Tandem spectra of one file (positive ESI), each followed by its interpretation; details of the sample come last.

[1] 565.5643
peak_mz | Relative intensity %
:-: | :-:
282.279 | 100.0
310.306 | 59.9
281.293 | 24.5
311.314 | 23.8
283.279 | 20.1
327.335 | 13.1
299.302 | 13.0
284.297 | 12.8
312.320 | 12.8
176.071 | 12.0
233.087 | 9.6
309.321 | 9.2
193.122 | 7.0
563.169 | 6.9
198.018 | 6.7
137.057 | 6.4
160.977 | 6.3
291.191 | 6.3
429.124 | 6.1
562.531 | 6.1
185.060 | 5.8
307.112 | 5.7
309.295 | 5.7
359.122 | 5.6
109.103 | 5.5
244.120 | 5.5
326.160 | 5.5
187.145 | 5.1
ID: Ion formula C36H73N2O2+; adduct and structure open. A better scan would help confirm this. RT 645 s.

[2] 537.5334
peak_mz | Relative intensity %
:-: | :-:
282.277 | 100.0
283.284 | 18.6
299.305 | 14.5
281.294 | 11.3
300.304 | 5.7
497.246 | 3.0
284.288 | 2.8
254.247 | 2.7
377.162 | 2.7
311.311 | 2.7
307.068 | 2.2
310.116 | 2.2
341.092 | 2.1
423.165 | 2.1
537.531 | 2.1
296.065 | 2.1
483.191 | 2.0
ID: [M+H]+ of C34H68N2O2; a weak lead is N-[2-(hexadecanoylamino)ethyl]hexadecanamide, CCCCCCCCCCCCCCCC(=O)NCCNC(=O)CCCCCCCCCCCCCCC or something close to it. Likely class: Fatty Acyls. A better scan would help confirm this. RT 662 s.
Peaks:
  537.531 C34H69N2O2+ precursor
  299.305 C18H39N2O+
  282.277 C18H36NO+
  281.294 C18H37N2+
Ranked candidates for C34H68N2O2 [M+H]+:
  N-[2-(hexadecanoylamino)ethyl]hexadecanamide, CCCCCCCCCCCCCCCC(=O)NCCNC(=O)CCCCCCCCCCCCCCC, p=67%
  other, p=33%

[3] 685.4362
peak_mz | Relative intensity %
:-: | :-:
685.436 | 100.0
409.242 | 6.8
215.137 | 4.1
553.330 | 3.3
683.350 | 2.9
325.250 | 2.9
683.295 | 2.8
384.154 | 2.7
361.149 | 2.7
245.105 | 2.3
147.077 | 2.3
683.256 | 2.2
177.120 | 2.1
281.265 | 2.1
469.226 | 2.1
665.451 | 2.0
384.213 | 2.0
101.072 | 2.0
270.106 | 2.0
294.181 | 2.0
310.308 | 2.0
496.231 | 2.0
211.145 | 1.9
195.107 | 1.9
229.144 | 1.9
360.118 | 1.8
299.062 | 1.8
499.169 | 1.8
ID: Ion formula C42H63NaO4P+; adduct and structure open. This ion alone may not settle the call. RT 601 s.

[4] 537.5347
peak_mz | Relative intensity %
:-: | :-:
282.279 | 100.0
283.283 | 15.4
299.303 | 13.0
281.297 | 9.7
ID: [M+H]+ of C34H68N2O2; a weak lead is N-[2-(hexadecanoylamino)ethyl]hexadecanamide, CCCCCCCCCCCCCCCC(=O)NCCNC(=O)CCCCCCCCCCCCCCC or something close to it. Likely class: Fatty Acyls. A better scan would help confirm this. RT 626 s.
Peaks:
  282.279 C18H36NO+
Ranked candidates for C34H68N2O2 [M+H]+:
  N-[2-(hexadecanoylamino)ethyl]hexadecanamide, CCCCCCCCCCCCCCCC(=O)NCCNC(=O)CCCCCCCCCCCCCCC, p=53%
  other, p=47%

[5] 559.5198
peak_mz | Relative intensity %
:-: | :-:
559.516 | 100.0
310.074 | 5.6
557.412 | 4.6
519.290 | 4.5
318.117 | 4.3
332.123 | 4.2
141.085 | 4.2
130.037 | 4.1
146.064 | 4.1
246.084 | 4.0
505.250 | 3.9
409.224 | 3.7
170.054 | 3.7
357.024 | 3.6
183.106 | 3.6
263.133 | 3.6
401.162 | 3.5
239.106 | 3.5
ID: Tentative composition C34H68N2NaO2+. This ion alone may not settle the call. RT 619 s.

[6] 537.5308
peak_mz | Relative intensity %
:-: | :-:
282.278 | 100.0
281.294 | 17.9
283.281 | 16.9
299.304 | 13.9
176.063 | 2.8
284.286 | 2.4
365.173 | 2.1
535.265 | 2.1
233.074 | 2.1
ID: Tentative composition C34H69N2O2+. A better scan would help confirm this. RT 660 s.
Peaks:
  299.304 C18H39N2O+
  282.278 C18H36NO+
  281.294 C18H37N2+
Ranked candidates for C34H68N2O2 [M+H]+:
  N-[2-(hexadecanoylamino)ethyl]hexadecanamide, CCCCCCCCCCCCCCCC(=O)NCCNC(=O)CCCCCCCCCCCCCCC, p=44%
  other, p=56%

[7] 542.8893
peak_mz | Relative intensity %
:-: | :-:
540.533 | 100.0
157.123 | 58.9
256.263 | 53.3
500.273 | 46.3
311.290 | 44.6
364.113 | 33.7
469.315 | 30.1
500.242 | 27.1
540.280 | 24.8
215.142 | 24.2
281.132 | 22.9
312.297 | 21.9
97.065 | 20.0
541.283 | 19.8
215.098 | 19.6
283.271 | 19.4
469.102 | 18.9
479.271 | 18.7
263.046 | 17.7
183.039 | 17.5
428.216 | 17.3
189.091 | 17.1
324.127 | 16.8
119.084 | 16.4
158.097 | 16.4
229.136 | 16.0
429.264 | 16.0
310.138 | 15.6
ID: Low-mass fragments fit 158.097 C11H12N+, 157.123 C9H17O2+, 97.065 C6H9O+. Formula: undetermined. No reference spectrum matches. RT 613 s.

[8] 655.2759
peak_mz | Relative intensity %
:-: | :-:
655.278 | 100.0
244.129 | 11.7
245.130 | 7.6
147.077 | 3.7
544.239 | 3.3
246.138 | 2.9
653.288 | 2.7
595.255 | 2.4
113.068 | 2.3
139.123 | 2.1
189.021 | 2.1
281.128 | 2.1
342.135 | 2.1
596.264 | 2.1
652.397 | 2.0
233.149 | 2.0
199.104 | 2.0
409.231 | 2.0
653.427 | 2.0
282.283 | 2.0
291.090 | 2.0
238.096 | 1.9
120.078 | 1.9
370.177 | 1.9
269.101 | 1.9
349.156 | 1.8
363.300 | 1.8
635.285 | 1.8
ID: Losses from the precursor: C2H4O2 to 595.255. Low-mass fragments fit 139.123 C8H15N2+. Formula: undetermined. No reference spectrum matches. RT 603 s.

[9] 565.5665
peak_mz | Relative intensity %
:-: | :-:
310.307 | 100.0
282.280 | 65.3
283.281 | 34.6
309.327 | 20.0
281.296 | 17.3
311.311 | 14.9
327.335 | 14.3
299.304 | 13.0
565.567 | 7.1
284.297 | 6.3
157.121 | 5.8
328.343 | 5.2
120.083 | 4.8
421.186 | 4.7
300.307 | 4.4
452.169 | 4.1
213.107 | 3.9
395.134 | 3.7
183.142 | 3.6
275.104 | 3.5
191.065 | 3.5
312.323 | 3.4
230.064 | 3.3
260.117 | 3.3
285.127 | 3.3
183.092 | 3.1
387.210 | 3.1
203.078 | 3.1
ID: Tentative composition C36H73N2O2+. Some main peaks are unassigned, so the spectrum may be mixed. RT 624 s.

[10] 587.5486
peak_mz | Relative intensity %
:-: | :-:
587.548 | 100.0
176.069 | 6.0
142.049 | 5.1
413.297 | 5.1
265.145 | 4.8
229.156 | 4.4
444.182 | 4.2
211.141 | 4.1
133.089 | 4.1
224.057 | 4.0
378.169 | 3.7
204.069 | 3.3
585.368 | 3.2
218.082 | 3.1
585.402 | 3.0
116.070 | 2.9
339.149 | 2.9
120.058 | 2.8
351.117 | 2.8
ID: Ion formula C36H72N2NaO2+; adduct and structure open. This ion alone may not settle the call. RT 606 s.

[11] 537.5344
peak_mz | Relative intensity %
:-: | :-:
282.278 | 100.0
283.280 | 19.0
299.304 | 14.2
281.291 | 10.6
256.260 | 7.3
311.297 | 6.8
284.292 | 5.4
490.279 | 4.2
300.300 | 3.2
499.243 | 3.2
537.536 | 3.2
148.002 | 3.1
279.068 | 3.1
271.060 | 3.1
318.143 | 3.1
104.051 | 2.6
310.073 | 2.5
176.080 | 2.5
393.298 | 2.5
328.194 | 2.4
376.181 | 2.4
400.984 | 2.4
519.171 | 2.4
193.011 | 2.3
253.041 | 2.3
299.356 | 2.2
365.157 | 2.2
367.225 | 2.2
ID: Ion C34H69N2O2+, likely [M+H]+ of C34H68N2O2; structure open. Likely class: Fatty Acyls. RT 620 s.
Peaks:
  537.536 C34H69N2O2+ precursor
  299.304 C18H39N2O+
  284.292 C18H38NO+
  282.278 C18H36NO+
Ranked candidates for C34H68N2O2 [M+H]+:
  N-[2-(hexadecanoylamino)ethyl]hexadecanamide, CCCCCCCCCCCCCCCC(=O)NCCNC(=O)CCCCCCCCCCCCCCC, p=51%
  other, p=49%

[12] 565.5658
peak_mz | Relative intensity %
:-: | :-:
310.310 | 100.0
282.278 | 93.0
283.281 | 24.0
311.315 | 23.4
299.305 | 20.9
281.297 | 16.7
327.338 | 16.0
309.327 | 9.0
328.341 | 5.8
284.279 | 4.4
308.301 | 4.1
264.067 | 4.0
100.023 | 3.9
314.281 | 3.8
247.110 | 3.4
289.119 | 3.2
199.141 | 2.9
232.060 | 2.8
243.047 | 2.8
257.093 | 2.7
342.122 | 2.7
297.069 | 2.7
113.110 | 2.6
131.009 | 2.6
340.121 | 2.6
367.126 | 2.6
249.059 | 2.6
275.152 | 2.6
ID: [M+H]+ of C36H72N2O2; probably N-[2-(hexadecanoylamino)ethyl]octadecanamide, CCCCCCCCCCCCCCCCCC(=O)NCCNC(=O)CCCCCCCCCCCCCCC or a near isomer. Likely class: Fatty Acyls. A better scan would help confirm this. RT 605 s.
Peaks:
  310.310 C20H40NO+
  309.327 C20H41N2+
  299.305 C18H39N2O+
  282.278 C18H36NO+
Ranked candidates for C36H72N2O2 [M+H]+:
  N-[2-(hexadecanoylamino)ethyl]octadecanamide, CCCCCCCCCCCCCCCCCC(=O)NCCNC(=O)CCCCCCCCCCCCCCC, p=73%
  other, p=27%

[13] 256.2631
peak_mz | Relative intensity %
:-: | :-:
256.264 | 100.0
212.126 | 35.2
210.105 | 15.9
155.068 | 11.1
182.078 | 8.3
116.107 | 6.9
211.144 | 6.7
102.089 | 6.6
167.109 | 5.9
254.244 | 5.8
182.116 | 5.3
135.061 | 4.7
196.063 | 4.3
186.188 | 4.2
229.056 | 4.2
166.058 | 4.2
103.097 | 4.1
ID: Tentative composition C16H34NO+. A better scan would help confirm this. RT 607 s.

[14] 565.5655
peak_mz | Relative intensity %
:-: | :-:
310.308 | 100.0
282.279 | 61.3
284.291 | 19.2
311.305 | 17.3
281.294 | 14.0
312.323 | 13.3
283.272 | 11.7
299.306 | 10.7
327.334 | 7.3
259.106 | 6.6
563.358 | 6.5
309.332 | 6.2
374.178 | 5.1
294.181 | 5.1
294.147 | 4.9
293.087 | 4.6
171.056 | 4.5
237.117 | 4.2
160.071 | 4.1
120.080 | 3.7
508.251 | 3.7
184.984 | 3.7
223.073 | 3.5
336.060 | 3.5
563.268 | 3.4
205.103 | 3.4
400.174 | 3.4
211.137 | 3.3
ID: Tentative composition C36H73N2O2+. RT 636 s.
Peaks:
  312.323 C20H42NO+
  311.305 C19H39N2O+
  310.308 C20H40NO+
  299.306 C18H39N2O+
  282.279 C18H36NO+
  281.294 C18H37N2+
Ranked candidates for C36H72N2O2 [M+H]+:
  N-[2-(hexadecanoylamino)ethyl]octadecanamide, CCCCCCCCCCCCCCCCCC(=O)NCCNC(=O)CCCCCCCCCCCCCCC, p=31%
  N-[4-(hexadecanoylamino)butyl]hexadecanamide, CCCCCCCCCCCCCCCC(=O)NCCCCNC(=O)CCCCCCCCCCCCCCC, p=10%
  other, p=59%

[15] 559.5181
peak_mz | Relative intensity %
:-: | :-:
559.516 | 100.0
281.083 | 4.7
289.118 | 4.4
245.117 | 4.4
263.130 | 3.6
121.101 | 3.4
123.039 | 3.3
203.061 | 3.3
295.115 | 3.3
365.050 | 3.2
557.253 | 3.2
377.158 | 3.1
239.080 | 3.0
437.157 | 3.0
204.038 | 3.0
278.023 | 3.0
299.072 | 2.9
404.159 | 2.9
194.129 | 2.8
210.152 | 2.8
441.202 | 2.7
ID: Tentative composition C34H68N2NaO2+. This ion alone may not settle the call. RT 621 s.

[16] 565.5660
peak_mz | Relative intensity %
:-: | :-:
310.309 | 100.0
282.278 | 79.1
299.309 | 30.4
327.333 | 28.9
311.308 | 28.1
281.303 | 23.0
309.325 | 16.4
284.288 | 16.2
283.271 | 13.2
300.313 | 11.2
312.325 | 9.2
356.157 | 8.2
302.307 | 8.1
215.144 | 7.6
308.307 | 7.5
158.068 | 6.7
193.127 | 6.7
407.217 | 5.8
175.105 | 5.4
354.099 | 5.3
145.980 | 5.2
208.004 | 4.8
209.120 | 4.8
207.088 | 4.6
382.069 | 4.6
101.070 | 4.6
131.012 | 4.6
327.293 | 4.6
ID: Tentative composition C36H73N2O2+. RT 631 s.
Peaks:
  312.325 C20H42NO+
  310.309 C20H40NO+
  309.325 C20H41N2+
  282.278 C18H36NO+
  101.070 C4H9N2O+
Ranked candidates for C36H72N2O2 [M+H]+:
  N-[2-(hexadecanoylamino)ethyl]octadecanamide, CCCCCCCCCCCCCCCCCC(=O)NCCNC(=O)CCCCCCCCCCCCCCC, p=21%
  N-[4-(hexadecanoylamino)butyl]hexadecanamide, CCCCCCCCCCCCCCCC(=O)NCCCCNC(=O)CCCCCCCCCCCCCCC, p=9%
  other, p=70%

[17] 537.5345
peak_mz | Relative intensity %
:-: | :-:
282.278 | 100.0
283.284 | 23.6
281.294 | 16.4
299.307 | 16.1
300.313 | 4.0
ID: [M+H]+ of C34H68N2O2; a weak lead is N-[2-(hexadecanoylamino)ethyl]hexadecanamide, CCCCCCCCCCCCCCCC(=O)NCCNC(=O)CCCCCCCCCCCCCCC or something close to it. Likely class: Fatty Acyls. RT 627 s.
Peaks:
  299.307 C18H39N2O+
  282.278 C18H36NO+
  281.294 C18H37N2+
Ranked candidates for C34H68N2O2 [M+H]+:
  N-[2-(hexadecanoylamino)ethyl]hexadecanamide, CCCCCCCCCCCCCCCC(=O)NCCNC(=O)CCCCCCCCCCCCCCC, p=68%
  other, p=32%

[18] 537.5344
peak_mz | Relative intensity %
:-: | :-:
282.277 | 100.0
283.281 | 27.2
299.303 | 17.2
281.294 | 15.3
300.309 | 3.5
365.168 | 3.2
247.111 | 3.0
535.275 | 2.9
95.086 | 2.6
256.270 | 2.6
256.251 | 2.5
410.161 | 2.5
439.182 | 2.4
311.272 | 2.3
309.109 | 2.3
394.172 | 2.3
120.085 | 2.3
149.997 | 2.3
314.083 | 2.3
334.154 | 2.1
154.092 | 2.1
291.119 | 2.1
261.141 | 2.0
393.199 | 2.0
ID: [M+H]+ of C34H68N2O2; a weak lead is N-[2-(hexadecanoylamino)ethyl]hexadecanamide, CCCCCCCCCCCCCCCC(=O)NCCNC(=O)CCCCCCCCCCCCCCC or something close to it. A better scan would help confirm this. RT 621 s.
Peaks:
  282.277 C18H36NO+
  281.294 C18H37N2+
Ranked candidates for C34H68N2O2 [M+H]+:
  N-[2-(hexadecanoylamino)ethyl]hexadecanamide, CCCCCCCCCCCCCCCC(=O)NCCNC(=O)CCCCCCCCCCCCCCC, p=70%
  other, p=30%

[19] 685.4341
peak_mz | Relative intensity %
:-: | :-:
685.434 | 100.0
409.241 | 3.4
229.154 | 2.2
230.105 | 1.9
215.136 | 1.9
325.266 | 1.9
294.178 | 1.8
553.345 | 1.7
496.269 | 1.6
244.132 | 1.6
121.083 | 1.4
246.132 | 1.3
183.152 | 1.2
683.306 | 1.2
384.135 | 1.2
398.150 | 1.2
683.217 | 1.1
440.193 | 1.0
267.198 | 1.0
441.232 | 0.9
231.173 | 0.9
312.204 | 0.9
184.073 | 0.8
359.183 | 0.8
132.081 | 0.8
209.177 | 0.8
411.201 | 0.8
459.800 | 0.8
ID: Ion formula C42H63NaO4P+; adduct and structure open. This ion alone may not settle the call. RT 604 s.

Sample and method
Organism or sample type: Cutibacterium acnes
Instrument: maXis
Preparation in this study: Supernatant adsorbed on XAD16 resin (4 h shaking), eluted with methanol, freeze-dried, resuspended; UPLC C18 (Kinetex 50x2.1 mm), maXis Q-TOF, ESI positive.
This injection: material: culture supernatant XAD16 extract; method: C18 reversed phase, ESI positive, maXis Q-TOF; setting: anaerobic culture; strain: KPA171202; treatment: monoculture; medium: BHI liquid medium
Study: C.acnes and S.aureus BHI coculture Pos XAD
Tags: S. aureus, C. acnes, Coculture, skin microorganism
